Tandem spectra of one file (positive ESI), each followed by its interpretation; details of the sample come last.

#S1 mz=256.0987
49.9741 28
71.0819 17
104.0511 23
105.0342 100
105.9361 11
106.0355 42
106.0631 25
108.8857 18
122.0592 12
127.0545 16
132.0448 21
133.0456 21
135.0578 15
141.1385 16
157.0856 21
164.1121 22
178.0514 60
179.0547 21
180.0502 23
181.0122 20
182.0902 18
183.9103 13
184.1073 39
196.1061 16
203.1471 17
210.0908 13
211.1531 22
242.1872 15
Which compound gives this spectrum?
[M+H]+ of C15H13NO3; best candidate, uncertain: ketorolac, O=C(c1ccccc1)c1ccc2n1CCC2C(=O)O. Some main peaks are unassigned, so the spectrum may be mixed. Elutes at 257 s.

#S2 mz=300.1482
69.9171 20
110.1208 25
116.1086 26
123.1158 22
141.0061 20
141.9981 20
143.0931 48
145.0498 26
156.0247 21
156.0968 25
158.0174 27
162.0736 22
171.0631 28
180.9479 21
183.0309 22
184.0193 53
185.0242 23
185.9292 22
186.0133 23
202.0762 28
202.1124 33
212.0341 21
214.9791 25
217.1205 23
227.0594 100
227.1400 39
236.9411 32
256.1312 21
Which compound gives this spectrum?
[M+H]+ of C14H22ClN3O2; best candidate, uncertain: Metoclopramide, CCN(CC)CCNC(=O)c1cc(Cl)c(N)cc1OC. Some main peaks are unassigned, so the spectrum may be mixed. Elutes at 180 s.

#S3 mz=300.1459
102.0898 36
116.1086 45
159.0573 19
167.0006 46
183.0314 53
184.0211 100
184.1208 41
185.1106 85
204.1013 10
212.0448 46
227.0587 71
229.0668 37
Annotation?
The ion is C14H23ClN3O2+. Elutes at 210 s.
Fragment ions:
  227.0587 = C10H12ClN2O2+
  212.0448 = C10H11ClNO2+
  185.1106 = C11H18Cl+
  183.0314 = C8H8ClN2O+
  159.0573 = C8H12ClO+
  102.0898 = C5H12NO+

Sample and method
Mass spectrometer: maXis
Extract: methanol
Run type: standard
Dose: 10 µM
Data set: NIH Pharmacologically Active Library
MassIVE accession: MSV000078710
